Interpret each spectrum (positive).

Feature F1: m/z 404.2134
high, > 50 %: 159.0764 [C6H11N2O3+],86.0969 [C5H12N+],258.1445 [C11H20N3O4+],183.1127 [C9H15N2O2+],211.1074 [C10H15N2O3+],176.1029 [C6H14N3O3+]. mid, 10–50 %: 115.0868 [C5H11N2O+],275.1710 [C11H23N4O4+],116.0708 [C5H10NO2+],120.0810 [C8H10N+],110.0716 [C5H8N3+],166.0862 [C9H12NO2+],113.0713 [C5H9N2O+],201.1234 [C9H17N2O3+],84.0449 [C4H6NO+],175.1192 [C6H15N4O2+],369.1771 [C16H25N4O6+ (loss of H2O + NH3)],129.1023 [C6H13N2O+],290.1460 [C10H20N5O5+],84.0813 [C5H10N+],229.1182 [C10H17N2O4+],215.1392 [C10H19N2O3+].
Assignment: [M+H]+ of C16H29N5O7; a weak lead is CC(C)C(NC(=O)C(N)CCC(=O)O)C(=O)NC(CCCNC(N)=O)C(=O)O or something close to it. Estimated probability 0.63. Eluted at 0.6 min.
Possible structures for C16H29N5O7 [M+H]+ (probability): CC(C)C(NC(=O)C(N)CCC(=O)O)C(=O)NC(CCCNC(N)=O)C(=O)O, p=0.63; not listed, p=0.37

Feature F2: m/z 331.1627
high, > 50 %: 86.0969 [C5H12N+]. mid, 10–50 %: 157.1335 [C8H17N2O+],197.1284 [C10H17N2O2+],215.1388 [C10H19N2O3+],120.0809 [C8H10N+],90.0555 [C3H8NO2+],185.1283 [C9H17N2O2+],166.0862 [C9H12NO2+],129.1023 [C6H13N2O+],148.0603 [C5H10NO4+],84.0449 [C4H6NO+],84.0813 [C5H10N+],129.0658 [C5H9N2O2+]. low, ≤ 10 %: 225.1237 [C11H17N2O3+],116.0708 [C5H10NO2+],102.0554 [C4H8NO2+],161.0919 [C6H13N2O3+],183.1494 [C10H19N2O+],202.0819,243.1330,201.0879,242.1491.
Assignment: Tentative composition C16H24N2NaO4+. This ion alone may not settle the call. Estimated probability 0.60. Eluted at 0.6 min.

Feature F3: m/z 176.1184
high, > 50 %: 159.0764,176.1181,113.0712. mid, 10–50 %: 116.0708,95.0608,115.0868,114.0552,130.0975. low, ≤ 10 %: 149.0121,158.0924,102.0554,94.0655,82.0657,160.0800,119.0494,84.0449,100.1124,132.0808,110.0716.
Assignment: Tentative composition C10H14N3+. A better scan would help confirm this. Some main peaks are unassigned, so the spectrum may be mixed. Eluted at 0.7 min.

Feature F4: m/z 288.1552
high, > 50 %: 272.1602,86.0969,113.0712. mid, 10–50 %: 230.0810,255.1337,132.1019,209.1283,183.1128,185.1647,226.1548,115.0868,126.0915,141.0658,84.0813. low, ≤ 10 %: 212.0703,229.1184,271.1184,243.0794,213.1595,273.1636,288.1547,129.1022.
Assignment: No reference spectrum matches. Ranked ion formulas (unconfirmed): C12H22N3O5+ (score 0.49, explains 82%). By mass alone: 141.0658 C6H9N2O2+, 126.0915 C7H12NO+, 115.0868 C5H11N2O+, 113.0712 C5H9N2O+, 86.0969 C5H12N+, 84.0813 C5H10N+. Often a marker: 86.0969 (leucine or isoleucine immonium); isomers are possible. Eluted at 0.7 min.

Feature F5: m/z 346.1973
high, > 50 %: 86.0970 [C5H12N+],185.1648 [C10H21N2O+]. mid, 10–50 %: 213.1597 [C11H21N2O2+],201.1233 [C9H17N2O3+]. low, ≤ 10 %: 173.1284 [C8H17N2O2+],186.1683,129.1023 [C6H13N2O+],166.0862 [C9H12NO2+],84.0813 [C5H10N+],143.1178 [C7H15N2O+],87.1003,120.0809 [C8H10N+],247.1267,84.0450 [C4H6NO+],233.1138 [C9H17N2O5+].
Assignment: Likely formula C15H27N3O6 ([M+H]+, ion C15H28N3O6+). Estimated probability 0.93. Eluted at 0.6 min.
Possible structures for C15H27N3O6 [M+H]+ (probability): Val-Leu-Asp, CC(C)CC(NC(=O)C(N)C(C)C)C(=O)NC(CC(=O)O)C(=O)O, p=0.11; Val-Ile-Asp, CCC(C)C(NC(=O)C(N)C(C)C)C(=O)NC(CC(=O)O)C(=O)O, p=0.05; Leu-Val-Asp, CC(C)CC(N)C(=O)NC(C(=O)NC(CC(=O)O)C(=O)O)C(C)C, p=0.03; not listed, p=0.81

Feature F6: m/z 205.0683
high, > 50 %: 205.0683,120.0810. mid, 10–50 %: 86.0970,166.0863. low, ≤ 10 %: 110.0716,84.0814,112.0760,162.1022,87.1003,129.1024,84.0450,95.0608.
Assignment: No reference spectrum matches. No formula scored well. By mass alone: 112.0760 C6H10NO+, 95.0608 C5H7N2+, 84.0814 C5H10N+, 84.0450 C4H6NO+. Eluted at 0.5 min.

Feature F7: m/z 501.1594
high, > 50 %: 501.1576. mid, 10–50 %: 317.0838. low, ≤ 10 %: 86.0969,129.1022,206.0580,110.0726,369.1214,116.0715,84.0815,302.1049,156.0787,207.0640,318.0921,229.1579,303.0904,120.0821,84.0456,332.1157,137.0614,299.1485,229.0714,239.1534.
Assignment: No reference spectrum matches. No formula scored well. By mass alone: 116.0715 C5H10NO2+, 86.0969 C5H12N+, 84.0815 C5H10N+. Often a marker: 86.0969 (leucine or isoleucine immonium); isomers are possible. Eluted at 0.7 min.

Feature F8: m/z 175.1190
high, > 50 %: 159.0764,175.1190 [precursor],116.0708 [C5H10NO2+ (loss of CH5N3)],113.0712 [C5H9N2O+ (loss of CH6N2O)]. mid, 10–50 %: 102.0553 [C4H8NO2+ (loss of C2H7N3)],97.0652,130.0975 [C5H12N3O+ (loss of CH3NO)],115.0868 [C5H11N2O+ (loss of CH4N2O)],158.0924 [C6H12N3O2+ (loss of NH3)],141.0909,84.0450 [C4H6NO+ (loss of C2H9N3O)],129.0659 [C5H9N2O2+ (loss of CH6N2)],147.0764. low, ≤ 10 %: 114.0552 [C5H8NO2+ (loss of CH7N3)],112.0759,149.0121,95.0609 [C5H7N2+ (loss of CH8N2O2)],112.0872 [C5H10N3+ (loss of CH5NO2)],116.1073,157.1084 [C6H13N4O+ (loss of H2O)],88.0398 [C3H6NO2+ (loss of C3H9N3)],100.1125.
Assignment: Likely formula C6H14N4O2 ([M+H]+, ion C6H15N4O2+). Estimated probability 0.72. Eluted at 0.7 min.
Possible structures (probability): Arginine, NC(N)=NCCCC(N)C(=O)O as [M+H]+, p=0.34; 2-amino-5-(cyanoamino)pentanoic acid, N#CNCCCC(N)C(=O)O as [M+NH4]+, p=0.04; not listed, p=0.62

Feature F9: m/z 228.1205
high, > 50 %: 228.1205 [precursor],116.0708 [C5H10NO2+]. mid, 10–50 %: 86.0969 [C5H12N+]. low, ≤ 10 %: 169.0857 [C9H13O3+ (loss of H6NNaO)].
Assignment: [M+Na]+ of C9H19NO4; a weak lead is Dexpanthenol, CC(C)(CO)C(O)C(=O)NCCCO or something close to it. This ion alone may not settle the call. Estimated probability 0.64. Eluted at 0.6 min.

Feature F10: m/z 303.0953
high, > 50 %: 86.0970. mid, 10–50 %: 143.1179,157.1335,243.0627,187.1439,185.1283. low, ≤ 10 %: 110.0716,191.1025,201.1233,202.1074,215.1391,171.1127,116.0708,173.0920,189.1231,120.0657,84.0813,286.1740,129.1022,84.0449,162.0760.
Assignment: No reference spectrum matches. No formula scored well. By mass alone: 173.0920 C7H13N2O3+, 120.0657 C4H10NO3+, 116.0708 C5H10NO2+, 86.0970 C5H12N+, 84.0813 C5H10N+. Often a marker: 86.0970 (leucine or isoleucine immonium); isomers are possible. Eluted at 0.6 min.

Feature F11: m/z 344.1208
high, > 50 %: 86.0969 [C5H12N+],185.1647 [C10H21N2O+]. mid, 10–50 %: 129.1024 [C6H13N2O+],159.0764 [C6H11N2O3+],136.0757 [C8H10NO+],213.1596 [C11H21N2O2+],116.0709 [C5H10NO2+],176.1028 [C6H14N3O3+],344.1216 [precursor],84.0813 [C5H10N+],231.0976 [C9H15N2O5+],183.1127 [C9H15N2O2+],247.1340,110.0716 [C5H8N3+],169.0859 [C9H13O3+]. low, ≤ 10 %: 175.1073 [C7H15N2O3+],201.1236 [C9H17N2O3+],84.0458,113.0713 [C5H9N2O+],115.0882,143.1180 [C7H15N2O+],171.1131 [C8H15N2O2+].
Assignment: Tentative composition C12H23KN3O6+. This ion alone may not settle the call. Estimated probability 0.53. Eluted at 0.7 min.

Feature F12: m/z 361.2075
high, > 50 %: 86.0969 [C5H12N+]. mid, 10–50 %: 201.1232 [C9H17N2O3+],215.1388 [C10H19N2O3+],187.1440 [C9H19N2O2+],120.0658 [C4H10NO3+],129.1023 [C6H13N2O+],361.2054 [precursor],197.1284 [C10H17N2O2+],242.1496 [C11H20N3O3+],143.1178 [C7H15N2O+],196.1441 [C10H18N3O+],148.0604 [C5H10NO4+],249.1079 [C9H17N2O6+]. low, ≤ 10 %: 131.1179 [C6H15N2O+],84.0449 [C4H6NO+],175.1192 [C6H15N4O2+],120.0823,231.0973 [C9H15N2O5+],102.0553 [C4H8NO2+],166.0862 [C9H12NO2+],230.1133 [C9H16N3O4+],84.0813 [C5H10N+].
Assignment: [M+H]+ of C15H28N4O6; a weak lead is Leu-Gln-Thr, CC(C)CC(N)C(=O)NC(CCC(N)=O)C(=O)NC(C(=O)O)C(C)O or something close to it. Estimated probability 0.52. Eluted at 0.6 min.
Possible structures for C15H28N4O6 [M+H]+ (probability): Leu-Gln-Thr, CC(C)CC(N)C(=O)NC(CCC(N)=O)C(=O)NC(C(=O)O)C(C)O, p=0.33; Leu-Thr-Gln, CC(C)CC(N)C(=O)NC(C(=O)NC(CCC(N)=O)C(=O)O)C(C)O, p=0.05; Ile-Gln-Thr, CCC(C)C(N)C(=O)NC(CCC(N)=O)C(=O)NC(C(=O)O)C(C)O, p=0.05; not listed, p=0.57

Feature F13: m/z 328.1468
high, > 50 %: 328.1476 [precursor],215.0637 [C6H12N2NaO5+]. mid, 10–50 %: 225.1118 [C10H15N3O3+•],116.0709 [C5H10NO2+]. low, ≤ 10 %: 183.1492 [C10H19N2O+],127.0866 [C6H11N2O+],86.0969 [C5H12N+],120.0659 [C4H10NO3+],185.0533 [C5H10N2NaO4+],216.0671,310.1304,155.0814 [C7H11N2O2+],298.1373 [C11H21N3NaO5+ (loss of CH2O)],197.0530 [C6H10N2NaO4+],110.0714 [C5H8N3+],292.1170,185.0918 [C8H13N2O3+],156.0769 [C6H10N3O2+],84.0449 [C4H6NO+],120.0807 [C8H10N+],187.1080 [C8H15N2O3+],84.0812 [C5H10N+].
Assignment: Tentative composition C12H23N3NaO6+. Estimated probability 0.51. Eluted at 0.7 min.

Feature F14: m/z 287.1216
high, > 50 %: 227.0888 [C9H16NaO5+ (loss of CH4N2O)]. mid, 10–50 %: 86.0970 [C5H12N+],185.1648,127.0867 [C6H11N2O+],272.1601,120.0810 [C8H10N+],228.0921,201.1233 [C9H17N2O3+ (loss of CH3NaO3)]. low, ≤ 10 %: 155.0814 [C7H11N2O2+],166.0862 [C9H12NO2+],213.1594,157.0971 [C7H13N2O2+],116.0708 [C5H10NO2+],126.0914 [C7H12NO+],113.0712 [C5H9N2O+],84.0813 [C5H10N+],255.1335,185.0920 [C8H13N2O3+],270.1447,226.1549,175.1194,132.1020 [C6H14NO2+].
Assignment: Tentative composition C10H20N2NaO6+. This ion alone may not settle the call. Estimated probability 0.51. Eluted at 0.6 min.

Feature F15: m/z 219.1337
high, > 50 %: 132.1020 [C6H14NO2+ (loss of C3H5NO2)],86.0970 [C5H12N+],173.1284 [C8H17N2O2+ (loss of CH2O2)],176.1182. mid, 10–50 %: 95.0608 [C5H7N2+],219.1337 [precursor],191.0589,175.0866,94.0656 [C6H8N+],185.0809. low, ≤ 10 %: 82.0657 [C5H8N+],189.0434,201.1231 [C9H17N2O3+ (loss of H2O)],120.0808 [C8H10N+ (loss of CH9NO4)],133.0173,90.0555 [C3H8NO2+],174.1319,209.0693,158.0599,133.1059,87.0559 [C3H7N2O+],132.0815.
Assignment: [M+H]+ of C9H18N2O4; a weak lead is Serylleucine, CC(C)CC(NC(=O)C(N)CO)C(=O)O or something close to it. Class: Carboxylic acids and derivatives. Estimated probability 0.51. Eluted at 0.7 min.

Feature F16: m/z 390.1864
high, > 50 %: 86.0970 [C5H12N+],149.0234 [C8H5O3+],215.1390 [C10H19N2O3+]. mid, 10–50 %: 120.0810 [C8H10N+],148.0604 [C5H10NO4+],166.0863 [C9H12NO2+],197.1284 [C10H17N2O2+],84.0449 [C4H6NO+],102.0553 [C4H8NO2+],129.1024 [C6H13N2O+],243.1334 [C11H19N2O4+],130.0500 [C5H8NO3+],227.1026 [C10H15N2O4+],84.0814 [C5H10N+],276.1661,129.0660 [C5H9N2O2+],110.0717 [C5H8N3+],187.1439 [C9H19N2O2+],167.0338 [C8H7O4+],116.0710 [C5H10NO2+],259.0916 [C10H15N2O6+]. low, ≤ 10 %: 225.1231 [C11H17N2O3+].
Assignment: [M+H]+ of C16H27N3O8; a weak lead is Leu-Glu-Glu, CC(C)CC(N)C(=O)NC(CCC(=O)O)C(=O)NC(CCC(=O)O)C(=O)O or something close to it. Estimated probability 0.51. Eluted at 0.6 min.
Possible structures for C16H27N3O8 [M+H]+ (probability): Leu-Glu-Glu, CC(C)CC(N)C(=O)NC(CCC(=O)O)C(=O)NC(CCC(=O)O)C(=O)O, p=0.12; not listed, p=0.88

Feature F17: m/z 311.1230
high, > 50 %: 136.0757 [C8H10NO+ tyrosine immonium],182.0811 [C9H12NO3+],165.0546 [C9H9O3+]. mid, 10–50 %: 84.0449 [C4H6NO+],247.1075 [C13H15N2O3+ (loss of CH2O2 + H2O)],123.0442 [C7H7O2+],293.1115,202.0861 [C12H12NO2+],147.0440 [C9H7O2+],183.0846,166.0580,130.0499 [C5H8NO3+],120.0810 [C8H10N+ phenylalanine immonium],137.0791. low, ≤ 10 %: 119.0494 [C8H7O+],311.1232 [precursor],248.0911 [C13H14NO4+ (loss of CH5NO2)],294.0921,292.1286,102.0553 [C4H8NO2+],110.0715,248.1115.
Assignment: [M+H]+ of C14H18N2O6, probably Glutamyltyrosine, NC(CCC(=O)NC(Cc1ccc(O)cc1)C(=O)O)C(=O)O. Class: Carboxylic acids and derivatives. Estimated probability 0.86. Eluted at 0.6 min.
Possible structures for C14H18N2O6 [M+H]+ (probability): Glutamyltyrosine, NC(CCC(=O)NC(Cc1ccc(O)cc1)C(=O)O)C(=O)O, p=0.86; not listed, p=0.14

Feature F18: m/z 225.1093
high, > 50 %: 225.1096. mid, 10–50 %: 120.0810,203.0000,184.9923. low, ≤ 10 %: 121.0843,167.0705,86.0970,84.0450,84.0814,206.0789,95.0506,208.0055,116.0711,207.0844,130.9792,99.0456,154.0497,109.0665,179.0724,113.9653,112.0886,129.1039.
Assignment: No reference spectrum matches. No formula scored well. By mass alone: 120.0810 C8H10N+, 116.0711 C5H10NO2+. Often a marker: 120.0810 (phenylalanine immonium); isomers are possible. Eluted at 0.8 min.

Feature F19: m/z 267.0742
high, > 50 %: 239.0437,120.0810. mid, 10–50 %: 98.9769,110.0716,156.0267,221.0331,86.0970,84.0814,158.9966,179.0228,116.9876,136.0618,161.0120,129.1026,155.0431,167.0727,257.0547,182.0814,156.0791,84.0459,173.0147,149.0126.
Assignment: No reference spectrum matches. No formula scored well. Losses from the precursor: C2H4 to 239.0437, C2H6O to 221.0331. By mass alone: 129.1026 C6H13N2O+, 120.0810 C8H10N+, 86.0970 C5H12N+, 84.0814 C5H10N+. Often a marker: 120.0810 (phenylalanine immonium), 86.0970 (leucine or isoleucine immonium), 84.0814 (lysine or pipecolate immonium); isomers are possible. Eluted at 0.8 min.

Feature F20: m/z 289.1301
high, > 50 %: 289.1292 [precursor],230.0811 [C13H12NO3+ (loss of CH5N3)]. mid, 10–50 %: 86.0970 [C5H12N+],272.1602,113.0712 [C5H9N2O+],132.1020,131.0816 [C5H11N2O2+],159.0764 [C6H11N2O3+],212.0705 [C13H10NO2+ (loss of CH7N3O)],231.0841,255.1339,243.0794. low, ≤ 10 %: 139.0390 [C7H7O3+],176.1182 [C10H14N3+],135.0441 [C8H7O2+],185.1649,209.1283,116.0709 [C5H10NO2+],123.0442 [C7H7O2+],145.0971 [C6H13N2O2+],183.1130,141.0657 [C6H9N2O2+].
Assignment: Tentative composition C14H17N4O3+. A better scan would help confirm this. Estimated probability 0.79. Eluted at 0.8 min.

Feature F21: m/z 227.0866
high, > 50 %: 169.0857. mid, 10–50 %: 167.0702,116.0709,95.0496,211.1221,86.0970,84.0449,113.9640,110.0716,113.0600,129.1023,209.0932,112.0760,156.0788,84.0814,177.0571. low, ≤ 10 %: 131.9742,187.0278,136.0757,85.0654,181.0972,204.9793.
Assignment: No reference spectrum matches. No formula scored well. By mass alone: 116.0709 C5H10NO2+, 113.0600 C6H9O2+, 112.0760 C6H10NO+, 95.0496 C6H7O+, 86.0970 C5H12N+, 85.0654 C5H9O+, 84.0814 C5H10N+, 84.0449 C4H6NO+. Often a marker: 86.0970 (leucine or isoleucine immonium), 84.0449 (glutamate or glutamine fragment); isomers are possible. Eluted at 0.5 min.

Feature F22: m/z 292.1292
high, > 50 %: 159.0916 [C10H11N2+],275.1020 [C14H15N2O4+ (loss of NH3)]. mid, 10–50 %: 130.0652 [C9H8N+],132.0808 [C9H10N+],170.0600 [C11H8NO+],144.0808 [C10H10N+],160.0952,276.1057. low, ≤ 10 %: 84.0813 [C5H10N+],86.0970 [C5H12N+],120.0810 [C8H10N+],110.0729,202.0598,247.1081 [C13H15N2O3+ (loss of CH3NO)],129.1041.
Assignment: [M+H]+ of C14H17N3O4; a weak lead is Trp-Ser, NC(Cc1c[nH]c2ccccc12)C(=O)NC(CO)C(=O)O or something close to it. Class: Carboxylic acids and derivatives. Estimated probability 0.59. Eluted at 0.7 min.
Possible structures for C14H17N3O4 [M+H]+ (probability): Trp-Ser, NC(Cc1c[nH]c2ccccc12)C(=O)NC(CO)C(=O)O, p=0.59; not listed, p=0.41

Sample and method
Listed for the study as a whole: Homo sapiens, environmental samples
MS platform: Orbitrap (Q-Exactive)
Preparation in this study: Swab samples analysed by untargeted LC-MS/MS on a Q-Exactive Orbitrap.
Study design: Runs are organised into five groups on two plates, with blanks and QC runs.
Material: swab
